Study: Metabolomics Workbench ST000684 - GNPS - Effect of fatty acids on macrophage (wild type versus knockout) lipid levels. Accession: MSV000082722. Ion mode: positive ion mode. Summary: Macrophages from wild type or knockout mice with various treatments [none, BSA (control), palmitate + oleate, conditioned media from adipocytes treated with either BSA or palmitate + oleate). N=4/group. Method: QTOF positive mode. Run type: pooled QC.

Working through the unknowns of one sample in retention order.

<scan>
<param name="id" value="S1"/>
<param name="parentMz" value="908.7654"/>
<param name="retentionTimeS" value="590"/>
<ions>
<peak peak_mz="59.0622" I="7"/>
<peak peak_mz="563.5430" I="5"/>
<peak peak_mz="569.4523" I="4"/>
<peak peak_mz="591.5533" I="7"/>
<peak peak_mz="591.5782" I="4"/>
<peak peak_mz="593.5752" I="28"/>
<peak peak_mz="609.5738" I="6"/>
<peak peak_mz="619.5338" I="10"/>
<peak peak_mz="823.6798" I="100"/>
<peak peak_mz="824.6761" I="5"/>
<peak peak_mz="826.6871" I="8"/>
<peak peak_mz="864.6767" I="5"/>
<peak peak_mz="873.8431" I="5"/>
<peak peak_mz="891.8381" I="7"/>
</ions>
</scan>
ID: Tentative composition C58H100NO6+. What was isolated is the M+2 isotope of that ion. Confidence 0.71.

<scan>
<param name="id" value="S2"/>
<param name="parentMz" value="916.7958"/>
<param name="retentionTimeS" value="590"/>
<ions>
<peak peak_mz="551.5080" I="5" annotation="C38H65NO+•"/>
<peak peak_mz="577.5229" I="4"/>
<peak peak_mz="579.5256" I="3"/>
<peak peak_mz="603.5348" I="14" annotation="C39H71O4+"/>
<peak peak_mz="617.5144" I="23" annotation="C39H69O5+"/>
<peak peak_mz="643.5082" I="1"/>
<peak peak_mz="643.5342" I="4"/>
<peak peak_mz="798.6608" I="1"/>
<peak peak_mz="821.4683" I="2"/>
<peak peak_mz="881.7548" I="4" annotation="C57H101O6+"/>
<peak peak_mz="881.8059" I="1"/>
<peak peak_mz="899.7672" I="13" annotation="C57H103O7+"/>
<peak peak_mz="913.8156" I="2"/>
<peak peak_mz="916.7921" I="100" annotation="C57H106NO7+ precursor"/>
</ions>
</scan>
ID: Likely formula C57H102O7 ([M+NH4]+, ion C57H106NO7+). Likely class: Glycerolipids. This scan alone may not settle the call. Confidence 0.92.

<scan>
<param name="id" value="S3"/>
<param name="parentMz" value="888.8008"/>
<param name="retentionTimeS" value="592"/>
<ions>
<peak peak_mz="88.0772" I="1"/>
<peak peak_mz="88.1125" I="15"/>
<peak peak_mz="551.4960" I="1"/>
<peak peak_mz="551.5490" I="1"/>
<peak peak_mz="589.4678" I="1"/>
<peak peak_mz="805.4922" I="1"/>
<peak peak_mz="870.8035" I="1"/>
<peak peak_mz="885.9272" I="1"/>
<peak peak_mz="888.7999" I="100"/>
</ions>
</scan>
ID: Tentative composition C56H106NO6+. Confidence 0.59.

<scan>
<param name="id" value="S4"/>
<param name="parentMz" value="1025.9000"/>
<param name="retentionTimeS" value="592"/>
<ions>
<peak peak_mz="184.0728" I="10" annotation="C5H15NO4P+"/>
<peak peak_mz="741.6249" I="2" annotation="C43H86N2O5P+"/>
<peak peak_mz="769.6600" I="2" annotation="C45H90N2O5P+"/>
<peak peak_mz="769.6860" I="1" annotation="C47H94O5P+"/>
<peak peak_mz="823.6641" I="1"/>
<peak peak_mz="1007.9445" I="1"/>
<peak peak_mz="1025.9036" I="100" annotation="C61H122N2O7P+ precursor"/>
</ions>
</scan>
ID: Tentatively CCCCCCCCCCCCCC=CC(OC(=O)CCCCCCCCCCCCC)C(COP(=O)(O)OCC[N+](C)(C)C)NC(=O)CCCCCCCCCCCCCCCCCCCCCCC or a related isomer (C61H122N2O7P, [M]+). Confidence 0.51.

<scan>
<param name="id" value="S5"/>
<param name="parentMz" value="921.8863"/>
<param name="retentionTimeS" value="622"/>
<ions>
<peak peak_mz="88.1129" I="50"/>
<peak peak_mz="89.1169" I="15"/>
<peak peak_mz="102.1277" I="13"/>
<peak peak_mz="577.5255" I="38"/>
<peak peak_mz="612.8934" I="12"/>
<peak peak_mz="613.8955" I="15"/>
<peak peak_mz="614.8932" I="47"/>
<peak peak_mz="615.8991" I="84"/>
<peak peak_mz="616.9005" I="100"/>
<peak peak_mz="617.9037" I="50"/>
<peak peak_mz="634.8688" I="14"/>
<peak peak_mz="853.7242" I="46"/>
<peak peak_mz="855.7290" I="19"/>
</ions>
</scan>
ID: Fragments with one fitting formula: 102.1277 C6H16N+, 88.1129 C5H14N+.

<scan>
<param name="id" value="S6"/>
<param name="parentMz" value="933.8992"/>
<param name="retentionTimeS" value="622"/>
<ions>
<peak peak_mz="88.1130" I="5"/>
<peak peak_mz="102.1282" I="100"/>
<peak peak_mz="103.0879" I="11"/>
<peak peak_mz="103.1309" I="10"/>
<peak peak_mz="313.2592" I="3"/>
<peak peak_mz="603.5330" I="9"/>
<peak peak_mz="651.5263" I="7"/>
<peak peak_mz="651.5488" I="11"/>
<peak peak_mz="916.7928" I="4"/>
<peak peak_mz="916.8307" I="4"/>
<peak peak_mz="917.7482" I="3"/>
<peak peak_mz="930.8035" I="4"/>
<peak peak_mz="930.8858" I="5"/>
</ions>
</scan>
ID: Fragments with one fitting formula: 102.1282 C6H16N+, 88.1130 C5H14N+.

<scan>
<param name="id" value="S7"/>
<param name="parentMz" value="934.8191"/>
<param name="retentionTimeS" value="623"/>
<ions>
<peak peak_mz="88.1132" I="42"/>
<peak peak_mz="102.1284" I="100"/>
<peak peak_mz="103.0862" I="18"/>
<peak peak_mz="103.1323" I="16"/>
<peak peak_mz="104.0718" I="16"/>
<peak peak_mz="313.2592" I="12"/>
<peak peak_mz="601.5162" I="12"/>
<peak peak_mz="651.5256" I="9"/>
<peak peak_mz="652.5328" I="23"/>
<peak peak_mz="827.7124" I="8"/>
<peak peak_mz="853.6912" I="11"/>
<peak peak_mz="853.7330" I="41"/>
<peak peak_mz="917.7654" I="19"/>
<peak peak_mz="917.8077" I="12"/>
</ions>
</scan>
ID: Fragments with one fitting formula: 103.0862 C4H11N2O+, 102.1284 C6H16N+.

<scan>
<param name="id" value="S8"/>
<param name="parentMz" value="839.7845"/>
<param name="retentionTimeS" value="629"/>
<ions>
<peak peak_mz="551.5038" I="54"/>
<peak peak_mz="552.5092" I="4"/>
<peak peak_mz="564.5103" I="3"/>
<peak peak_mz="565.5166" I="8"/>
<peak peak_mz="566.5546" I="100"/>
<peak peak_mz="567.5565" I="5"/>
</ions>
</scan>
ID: Tentative composition C51H103N2O6+. Another ion of the same compound would help confirm this.

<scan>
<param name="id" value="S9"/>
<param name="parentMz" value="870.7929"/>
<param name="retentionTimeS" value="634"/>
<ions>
<peak peak_mz="264.2686" I="1" annotation="C18H34N+"/>
<peak peak_mz="523.5084" I="8" annotation="C34H67O3+"/>
<peak peak_mz="537.5305" I="1"/>
<peak peak_mz="549.5242" I="11" annotation="C36H69O3+"/>
<peak peak_mz="571.5138" I="2"/>
<peak peak_mz="579.5377" I="2"/>
<peak peak_mz="581.5330" I="3"/>
<peak peak_mz="594.5717" I="1" annotation="C42H74O+•"/>
<peak peak_mz="597.5219" I="4" annotation="C40H69O3+"/>
<peak peak_mz="611.5173" I="1"/>
<peak peak_mz="614.6181" I="2"/>
<peak peak_mz="625.5233" I="3"/>
<peak peak_mz="853.7635" I="6" annotation="C56H101O5+"/>
<peak peak_mz="870.7946" I="100" annotation="C56H104NO5+ precursor"/>
</ions>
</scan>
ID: Likely formula C56H100O5 ([M+NH4]+, ion C56H104NO5+). Confidence 0.87.

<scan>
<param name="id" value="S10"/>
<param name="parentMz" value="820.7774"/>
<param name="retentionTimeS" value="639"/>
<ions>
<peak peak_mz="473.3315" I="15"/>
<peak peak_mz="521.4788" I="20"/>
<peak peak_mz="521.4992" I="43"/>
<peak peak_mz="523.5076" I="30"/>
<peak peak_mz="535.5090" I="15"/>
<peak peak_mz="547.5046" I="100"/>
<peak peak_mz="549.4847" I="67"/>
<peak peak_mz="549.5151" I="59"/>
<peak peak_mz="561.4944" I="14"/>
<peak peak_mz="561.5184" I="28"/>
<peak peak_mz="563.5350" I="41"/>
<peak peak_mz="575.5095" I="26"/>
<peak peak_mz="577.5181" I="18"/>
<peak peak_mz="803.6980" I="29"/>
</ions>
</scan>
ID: The ion is C52H102NO5+.

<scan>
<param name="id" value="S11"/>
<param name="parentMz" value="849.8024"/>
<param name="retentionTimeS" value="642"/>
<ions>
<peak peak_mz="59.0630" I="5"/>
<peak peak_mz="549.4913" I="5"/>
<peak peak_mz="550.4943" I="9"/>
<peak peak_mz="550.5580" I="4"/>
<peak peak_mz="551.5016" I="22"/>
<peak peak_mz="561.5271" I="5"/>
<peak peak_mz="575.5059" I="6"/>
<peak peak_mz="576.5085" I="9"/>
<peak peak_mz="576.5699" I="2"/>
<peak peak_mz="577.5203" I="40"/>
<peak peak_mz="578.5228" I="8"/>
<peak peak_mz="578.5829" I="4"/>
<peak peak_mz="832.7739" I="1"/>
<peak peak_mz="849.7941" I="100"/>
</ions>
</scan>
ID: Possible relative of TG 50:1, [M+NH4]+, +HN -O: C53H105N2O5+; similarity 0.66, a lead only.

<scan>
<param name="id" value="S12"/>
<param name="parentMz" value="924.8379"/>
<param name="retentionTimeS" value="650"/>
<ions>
<peak peak_mz="551.5062" I="13"/>
<peak peak_mz="577.5524" I="13" annotation="C38H73O3+"/>
<peak peak_mz="603.5599" I="4" annotation="C39H73NO3+•"/>
<peak peak_mz="605.5453" I="4"/>
<peak peak_mz="624.6102" I="3" annotation="C43H78NO+"/>
<peak peak_mz="625.5137" I="3"/>
<peak peak_mz="625.5486" I="5"/>
<peak peak_mz="625.6088" I="3" annotation="C40H81O4+"/>
<peak peak_mz="651.5278" I="4"/>
<peak peak_mz="839.7549" I="7"/>
<peak peak_mz="842.7534" I="3" annotation="C58H98O3+•"/>
<peak peak_mz="907.7907" I="4"/>
<peak peak_mz="907.8246" I="7"/>
<peak peak_mz="924.8252" I="100"/>
</ions>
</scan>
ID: Tentative composition C60H110NO5+. Confidence 0.76.

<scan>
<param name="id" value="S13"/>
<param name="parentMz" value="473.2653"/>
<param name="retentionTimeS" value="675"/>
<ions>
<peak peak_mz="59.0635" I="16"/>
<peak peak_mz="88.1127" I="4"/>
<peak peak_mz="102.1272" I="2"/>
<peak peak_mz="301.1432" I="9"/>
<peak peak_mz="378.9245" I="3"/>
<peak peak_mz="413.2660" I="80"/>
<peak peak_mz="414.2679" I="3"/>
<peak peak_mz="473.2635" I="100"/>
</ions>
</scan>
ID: Ranked ion formulas (unconfirmed): C26H37N2O6+ (50% of fragment height).

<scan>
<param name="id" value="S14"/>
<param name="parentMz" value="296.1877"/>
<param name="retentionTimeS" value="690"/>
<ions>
<peak peak_mz="121.0280" I="4"/>
<peak peak_mz="149.0228" I="100" annotation="C8H5O3+"/>
<peak peak_mz="205.0853" I="18"/>
<peak peak_mz="279.1594" I="18" annotation="C16H23O4+"/>
</ions>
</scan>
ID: Likely Dibutyl phthalate, CCCCOC(=O)c1ccccc1C(=O)OCCCC or a close isomer (C16H22O4, [M+NH4]+). Confidence 0.90.
Possible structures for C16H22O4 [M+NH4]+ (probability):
Dibutyl phthalate, CCCCOC(=O)c1ccccc1C(=O)OCCCC (0.45)
Diisobutyl phthalate, CC(C)COC(=O)c1ccccc1C(=O)OCC(C)C (0.03)
none of these (0.52)

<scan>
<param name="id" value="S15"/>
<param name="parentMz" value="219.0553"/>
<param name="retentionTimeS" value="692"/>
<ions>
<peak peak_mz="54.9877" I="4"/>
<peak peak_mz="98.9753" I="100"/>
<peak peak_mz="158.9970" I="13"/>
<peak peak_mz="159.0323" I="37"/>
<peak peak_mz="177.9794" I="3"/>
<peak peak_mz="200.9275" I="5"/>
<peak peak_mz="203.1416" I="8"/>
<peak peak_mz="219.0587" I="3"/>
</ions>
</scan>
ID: Likely metal adduct ion. Confidence 0.60.

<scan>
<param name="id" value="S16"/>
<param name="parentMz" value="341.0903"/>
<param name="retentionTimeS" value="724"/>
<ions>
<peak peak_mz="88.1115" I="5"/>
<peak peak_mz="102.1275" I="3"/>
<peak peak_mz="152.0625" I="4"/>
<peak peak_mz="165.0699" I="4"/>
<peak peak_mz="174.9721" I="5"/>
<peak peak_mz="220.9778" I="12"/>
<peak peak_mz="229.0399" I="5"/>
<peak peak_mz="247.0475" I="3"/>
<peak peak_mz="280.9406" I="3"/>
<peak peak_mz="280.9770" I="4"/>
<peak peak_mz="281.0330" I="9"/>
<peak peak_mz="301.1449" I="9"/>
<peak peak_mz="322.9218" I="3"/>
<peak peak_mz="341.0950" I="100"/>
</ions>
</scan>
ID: Fragments with one fitting formula: 102.1275 C6H16N+, 88.1115 C5H14N+.

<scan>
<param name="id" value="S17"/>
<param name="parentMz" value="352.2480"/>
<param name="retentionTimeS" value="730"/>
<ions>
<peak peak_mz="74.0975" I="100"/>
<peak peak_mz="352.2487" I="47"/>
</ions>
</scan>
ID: The ion is C20H34NO4+. This scan alone may not settle the call.

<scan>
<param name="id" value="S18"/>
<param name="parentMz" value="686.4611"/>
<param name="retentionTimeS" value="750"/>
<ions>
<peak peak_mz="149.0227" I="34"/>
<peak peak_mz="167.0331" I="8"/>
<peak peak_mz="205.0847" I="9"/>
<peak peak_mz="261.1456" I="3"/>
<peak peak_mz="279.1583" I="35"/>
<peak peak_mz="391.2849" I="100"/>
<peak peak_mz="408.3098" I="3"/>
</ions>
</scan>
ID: Ranked ion formulas (unconfirmed): C40H64NO8+ (95% of fragment height).
